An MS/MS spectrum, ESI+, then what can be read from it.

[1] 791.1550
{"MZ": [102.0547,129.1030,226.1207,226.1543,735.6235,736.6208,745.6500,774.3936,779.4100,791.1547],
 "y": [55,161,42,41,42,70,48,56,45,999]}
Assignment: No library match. No formula scored well. Small ions: 102.0547 C4H8NO2+. The spectrum may be mixed. RT = 867 s CE 15.

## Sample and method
Mass spectrometer: Waters SYNAPT G2-S
